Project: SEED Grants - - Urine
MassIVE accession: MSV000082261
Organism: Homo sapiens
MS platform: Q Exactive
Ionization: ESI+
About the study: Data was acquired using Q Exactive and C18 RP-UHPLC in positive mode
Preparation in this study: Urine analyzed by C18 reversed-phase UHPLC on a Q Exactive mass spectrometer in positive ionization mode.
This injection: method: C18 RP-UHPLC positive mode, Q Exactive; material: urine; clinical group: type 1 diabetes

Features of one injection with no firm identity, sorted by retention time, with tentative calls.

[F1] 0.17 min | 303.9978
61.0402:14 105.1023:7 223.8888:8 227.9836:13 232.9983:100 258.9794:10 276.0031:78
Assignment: Neutral losses: CO to 276.0031.

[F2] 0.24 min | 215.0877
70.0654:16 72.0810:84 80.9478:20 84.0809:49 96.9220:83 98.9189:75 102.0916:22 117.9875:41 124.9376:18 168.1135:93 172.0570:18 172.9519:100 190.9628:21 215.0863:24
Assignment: No confident match or formula.

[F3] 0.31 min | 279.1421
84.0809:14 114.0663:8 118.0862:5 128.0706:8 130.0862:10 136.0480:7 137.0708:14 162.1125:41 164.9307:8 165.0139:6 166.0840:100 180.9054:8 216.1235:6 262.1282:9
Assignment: Low-mass fragments fit 162.1125 C7H16NO3+, 137.0708 C7H9N2O+, 130.0862 C6H12NO2+, 128.0706 C6H10NO2+, 118.0862 C5H12NO2+, 114.0663 C4H8N3O+, 84.0809 C5H10N+.

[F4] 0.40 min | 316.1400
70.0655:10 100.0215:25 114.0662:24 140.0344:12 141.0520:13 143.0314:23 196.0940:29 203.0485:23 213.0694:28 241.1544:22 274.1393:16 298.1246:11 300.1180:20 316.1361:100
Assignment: Low-mass fragments fit 140.0344 C6H6NO3+, 114.0662 C4H8N3O+, 70.0655 C4H8N+. Possible markers: 70.0655 (proline immonium).

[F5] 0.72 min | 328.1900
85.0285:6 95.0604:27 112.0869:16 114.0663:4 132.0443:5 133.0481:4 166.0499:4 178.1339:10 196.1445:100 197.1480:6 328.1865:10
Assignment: Low-mass fragments fit 112.0869 C5H10N3+, 95.0604 C5H7N2+, 85.0285 C4H5O2+.

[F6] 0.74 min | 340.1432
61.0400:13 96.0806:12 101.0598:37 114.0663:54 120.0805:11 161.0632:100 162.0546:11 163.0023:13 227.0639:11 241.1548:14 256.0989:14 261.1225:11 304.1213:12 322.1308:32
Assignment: Neutral losses: 2 H2O to 304.1213. Low-mass fragments fit 120.0805 C8H10N+, 114.0663 C4H8N3O+, 101.0598 C5H9O2+, 96.0806 C6H10N+. Formula candidates: C14H22N5O3S+ (score 0.26, explains 82%).

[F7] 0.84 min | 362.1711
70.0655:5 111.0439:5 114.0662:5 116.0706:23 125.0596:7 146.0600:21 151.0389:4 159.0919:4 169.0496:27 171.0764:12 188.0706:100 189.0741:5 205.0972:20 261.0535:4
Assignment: Best ion formula, uncertain: C18H24N3O5+. Class: Carboxylic acids and derivatives. (p = 0.59).
Assigned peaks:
  70.0655 = C4H8N+
  111.0439 = C6H7O2+
  114.0662 = C4H8N3O+
  116.0706 = C5H10NO2+
  125.0596 = C7H9O2+
  146.0600 = C9H8NO+
  151.0389 = C8H7O3+
  159.0919 = C10H11N2+
  169.0496 = C8H9O4+
  171.0764 = C7H11N2O3+
  188.0706 = C11H10NO2+
  205.0972 = C11H13N2O2+

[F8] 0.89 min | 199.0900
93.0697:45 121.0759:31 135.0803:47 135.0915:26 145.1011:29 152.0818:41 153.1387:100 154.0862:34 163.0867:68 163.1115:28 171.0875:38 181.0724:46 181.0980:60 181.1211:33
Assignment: Low-mass fragments fit 163.1115 C11H15O+, 135.0915 C8H11N2+, 135.0803 C9H11O+, 121.0759 C7H9N2+, 93.0697 C7H9+.

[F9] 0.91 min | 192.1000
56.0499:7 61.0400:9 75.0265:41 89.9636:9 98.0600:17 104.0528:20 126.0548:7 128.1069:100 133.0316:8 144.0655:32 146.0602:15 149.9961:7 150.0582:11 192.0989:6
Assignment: Low-mass fragments fit 128.1069 C7H14NO+, 126.0548 C6H8NO2+, 98.0600 C5H8NO+, 56.0499 C3H6N+.

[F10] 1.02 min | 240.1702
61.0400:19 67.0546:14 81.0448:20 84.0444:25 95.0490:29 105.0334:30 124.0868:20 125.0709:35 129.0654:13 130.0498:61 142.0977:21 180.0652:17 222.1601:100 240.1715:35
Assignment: Tentatively CCCCCC(=O)NC(CO)Cc1cnc[nH]1 (C12H21N3O2, [M+H]+). (p = 0.57).
Assigned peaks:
  67.0546 = C5H7+
  81.0448 = C4H5N2+
  84.0444 = C4H6NO+
  95.0490 = C6H7O+
  105.0334 = C7H5O+
  124.0868 = C6H10N3+
  125.0709 = C6H9N2O+
  129.0654 = C5H9N2O2+
  142.0977 = C6H12N3O+ (loss of C6H10O)
  222.1601 = C12H20N3O+ (loss of H2O)
  240.1715 = C12H22N3O2+ (precursor)
Candidates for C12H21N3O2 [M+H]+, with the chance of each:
  CCCCCC(=O)NC(CO)Cc1cnc[nH]1 0.57
  CC(C)CCC(=O)NC(C=O)CC1=CNCN1 0.05
  something else 0.38

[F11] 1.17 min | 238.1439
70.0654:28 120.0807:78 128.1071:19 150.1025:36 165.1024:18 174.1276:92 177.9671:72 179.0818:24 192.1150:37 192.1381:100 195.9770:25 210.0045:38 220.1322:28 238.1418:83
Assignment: Neutral losses: CH2O2 to 192.1381, CH2O2 + H2O to 174.1276. Formula candidates: C13H20NO3+ (score 0.89, explains 45%). If right, neutral C13H19NO3, [M+H]+. Assuming C13H20NO3+: fragment formulas: 220.1322 C13H18NO2+, 192.1381 C12H18NO+, 174.1276 C12H16N+, 128.1071 C7H14NO+, 120.0807 C8H10N+, 70.0654 C4H8N+.

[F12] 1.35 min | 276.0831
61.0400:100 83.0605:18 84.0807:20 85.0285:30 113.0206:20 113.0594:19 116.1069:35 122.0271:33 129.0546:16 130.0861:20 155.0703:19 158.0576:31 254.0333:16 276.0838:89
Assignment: Low-mass fragments fit 155.0703 C8H11O3+, 130.0861 C6H12NO2+, 129.0546 C6H9O3+, 116.1069 C6H14NO+, 85.0285 C4H5O2+, 84.0807 C5H10N+, 83.0605 C4H7N2+. Possible markers: 84.0807 (lysine or pipecolate immonium).

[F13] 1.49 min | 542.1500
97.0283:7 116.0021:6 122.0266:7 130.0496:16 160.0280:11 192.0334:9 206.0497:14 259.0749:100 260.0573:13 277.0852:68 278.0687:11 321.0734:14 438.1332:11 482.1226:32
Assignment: Low-mass fragments fit 130.0496 C5H8NO3+, 97.0283 C5H5O2+.

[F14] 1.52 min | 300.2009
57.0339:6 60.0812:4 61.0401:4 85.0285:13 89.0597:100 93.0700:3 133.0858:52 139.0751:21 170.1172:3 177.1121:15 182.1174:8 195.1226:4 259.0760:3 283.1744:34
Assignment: Likely Hexaethylene glycol, OCCOCCOCCOCCOCCOCCO (C12H26O7, [M+NH4]+). Class: Organooxygen compounds. (p = 0.73).
Assigned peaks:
  57.0339 = C3H5O+
  85.0285 = C4H5O2+
  89.0597 = C4H9O2+
  133.0858 = C6H13O3+
  139.0751 = C8H11O2+
  182.1174 = C10H16NO2+
  283.1744 = C12H27O7+ (loss of NH3)
Candidates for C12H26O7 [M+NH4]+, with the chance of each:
  Hexaethylene glycol, OCCOCCOCCOCCOCCOCCO 0.73
  something else 0.27

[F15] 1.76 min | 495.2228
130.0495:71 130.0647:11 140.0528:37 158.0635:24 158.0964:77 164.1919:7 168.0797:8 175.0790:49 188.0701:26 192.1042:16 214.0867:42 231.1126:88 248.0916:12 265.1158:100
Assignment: Low-mass fragments fit 158.0964 C11H12N+, 130.0647 C9H8N+, 130.0495 C5H8NO3+.

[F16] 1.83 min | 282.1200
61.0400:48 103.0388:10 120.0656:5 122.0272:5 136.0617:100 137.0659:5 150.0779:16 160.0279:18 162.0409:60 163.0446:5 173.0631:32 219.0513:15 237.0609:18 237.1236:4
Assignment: Best ion formula, uncertain: C11H16N5O4+. (p = 0.68).
Assigned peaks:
  103.0388 = C4H7O3+
  120.0656 = C4H10NO3+
  136.0617 = C5H6N5+
  150.0779 = C6H8N5+
  162.0409 = C6H4N5O+
  219.0513 = C9H7N4O3+ (loss of C2H9NO)
  237.0609 = C9H9N4O4+ (loss of C2H7N)

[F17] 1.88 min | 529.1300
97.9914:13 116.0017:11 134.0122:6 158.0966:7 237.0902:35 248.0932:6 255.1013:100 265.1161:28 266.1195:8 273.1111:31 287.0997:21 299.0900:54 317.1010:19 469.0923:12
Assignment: Low-mass fragments fit 158.0966 C11H12N+.

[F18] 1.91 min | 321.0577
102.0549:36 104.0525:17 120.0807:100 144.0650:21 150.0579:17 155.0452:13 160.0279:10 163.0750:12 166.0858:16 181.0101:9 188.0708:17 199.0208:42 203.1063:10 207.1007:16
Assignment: Low-mass fragments fit 155.0452 C6H7N2O3+, 144.0650 C6H10NO3+, 120.0807 C8H10N+, 102.0549 C4H8NO2+. Possible markers: 120.0807 (phenylalanine immonium).

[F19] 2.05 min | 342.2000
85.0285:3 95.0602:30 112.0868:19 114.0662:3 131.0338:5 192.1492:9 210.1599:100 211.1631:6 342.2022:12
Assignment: Low-mass fragments fit 112.0868 C5H10N3+, 95.0602 C5H7N2+.

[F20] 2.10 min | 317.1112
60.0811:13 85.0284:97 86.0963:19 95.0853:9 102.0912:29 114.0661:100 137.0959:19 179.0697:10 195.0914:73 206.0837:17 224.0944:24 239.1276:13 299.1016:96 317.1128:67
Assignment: Best ion formula, uncertain: C16H17N2O5+. The call may need more than this one scan. (p = 0.54).
Assigned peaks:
  60.0811 = C3H10N+
  85.0284 = C4H5O2+
  95.0853 = C7H11+
  137.0959 = C9H13O+
  179.0697 = C10H11O3+
  195.0914 = C13H11N2+
  206.0837 = C14H10N2+•
  224.0944 = C14H12N2O+•
  299.1016 = C16H15N2O4+ (loss of H2O)
  317.1128 = C16H17N2O5+ (precursor)

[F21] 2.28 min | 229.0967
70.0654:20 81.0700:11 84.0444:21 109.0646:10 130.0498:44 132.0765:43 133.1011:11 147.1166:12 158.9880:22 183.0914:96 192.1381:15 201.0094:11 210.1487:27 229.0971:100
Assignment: Likely formula C13H12N2O2 ([M+H]+, ion C13H13N2O2+).

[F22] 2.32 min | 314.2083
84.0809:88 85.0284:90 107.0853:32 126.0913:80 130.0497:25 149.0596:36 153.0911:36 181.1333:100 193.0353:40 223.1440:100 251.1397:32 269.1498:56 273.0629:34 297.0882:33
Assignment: Neutral losses: C2H7N to 269.1498. Low-mass fragments fit 130.0497 C5H8NO3+, 126.0913 C7H12NO+, 107.0853 C8H11+, 85.0284 C4H5O2+, 84.0809 C5H10N+. Possible markers: 84.0809 (lysine or pipecolate immonium).

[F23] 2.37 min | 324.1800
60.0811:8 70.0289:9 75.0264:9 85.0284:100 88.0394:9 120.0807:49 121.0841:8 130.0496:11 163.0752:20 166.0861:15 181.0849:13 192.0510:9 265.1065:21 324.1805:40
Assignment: Best ion formula, uncertain: C17H26NO5+. This ion alone may not settle the call. (p = 0.59).
Assigned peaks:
  60.0811 = C3H10N+
  70.0289 = C3H4NO+
  85.0284 = C4H5O2+
  88.0394 = C3H6NO2+
  120.0807 = C8H10N+
  130.0496 = C5H8NO3+
  163.0752 = C10H11O2+
  166.0861 = C9H12NO2+
  181.0849 = C10H13O3+
  265.1065 = C14H17O5+ (loss of C3H9N)
  324.1805 = C17H26NO5+ (precursor)

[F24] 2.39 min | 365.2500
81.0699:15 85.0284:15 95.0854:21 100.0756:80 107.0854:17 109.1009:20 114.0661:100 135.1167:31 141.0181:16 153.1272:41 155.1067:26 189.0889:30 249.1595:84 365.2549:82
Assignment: Low-mass fragments fit 155.1067 C9H15O2+, 153.1272 C10H17O+, 135.1167 C10H15+, 114.0661 C4H8N3O+, 109.1009 C8H13+, 107.0854 C8H11+, 100.0756 C5H10NO+, 95.0854 C7H11+, 85.0284 C4H5O2+, 81.0699 C6H9+.

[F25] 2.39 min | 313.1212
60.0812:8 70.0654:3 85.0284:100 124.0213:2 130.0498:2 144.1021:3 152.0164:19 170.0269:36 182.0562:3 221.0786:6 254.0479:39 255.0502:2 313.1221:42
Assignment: Likely formula C14H20N2O4S ([M+H]+, ion C14H21N2O4S+). (p = 0.84).
Assigned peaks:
  60.0812 = C3H10N+
  85.0284 = C4H5O2+
  152.0164 = C7H6NOS+
  170.0269 = C7H8NO2S+
  254.0479 = C11H12NO4S+ (loss of C3H9N)
  313.1221 = C14H21N2O4S+ (precursor)
Candidates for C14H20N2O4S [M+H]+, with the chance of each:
  C[N+](C)(C)CC(CC(=O)[O-])OC(=O)c1cc(S)ccc1N (in silico) 0.10
  C[N+](C)(C)CC(CC(=O)[O-])OC(=O)CSc1ccncc1 (in silico) 0.05
  CSc1ncccc1C(=O)OC(CC(=O)[O-])C[N+](C)(C)C (in silico) 0.03
  something else 0.82

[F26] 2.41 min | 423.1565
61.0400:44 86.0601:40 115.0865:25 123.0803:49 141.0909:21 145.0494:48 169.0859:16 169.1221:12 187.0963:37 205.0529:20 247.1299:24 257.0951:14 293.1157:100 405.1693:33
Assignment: Low-mass fragments fit 169.1221 C10H17O2+, 141.0909 C8H13O2+, 123.0803 C8H11O+, 115.0865 C5H11N2O+, 86.0601 C4H8NO+.

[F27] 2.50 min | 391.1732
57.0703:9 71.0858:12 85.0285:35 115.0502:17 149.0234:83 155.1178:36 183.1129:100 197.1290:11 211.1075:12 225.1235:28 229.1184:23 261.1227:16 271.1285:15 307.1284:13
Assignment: Low-mass fragments fit 155.1178 C8H15N2O+, 115.0502 C4H7N2O2+, 85.0285 C4H5O2+, 71.0858 C5H11+, 57.0703 C4H9+.

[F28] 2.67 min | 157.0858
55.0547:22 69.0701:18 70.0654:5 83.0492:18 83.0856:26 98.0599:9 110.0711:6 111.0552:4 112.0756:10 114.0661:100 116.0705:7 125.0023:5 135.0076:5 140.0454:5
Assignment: Ion formula C8H13O3+; adduct and structure open.

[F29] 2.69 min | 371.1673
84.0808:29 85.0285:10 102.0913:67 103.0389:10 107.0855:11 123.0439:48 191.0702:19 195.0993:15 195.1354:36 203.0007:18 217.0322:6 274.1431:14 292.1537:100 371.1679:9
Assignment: Neutral losses: C6H8O6 to 195.1354. Low-mass fragments fit 123.0439 C7H7O2+, 107.0855 C8H11+, 103.0389 C4H7O3+, 102.0913 C5H12NO+, 85.0285 C4H5O2+, 84.0808 C5H10N+. Possible markers: 84.0808 (lysine or pipecolate immonium).
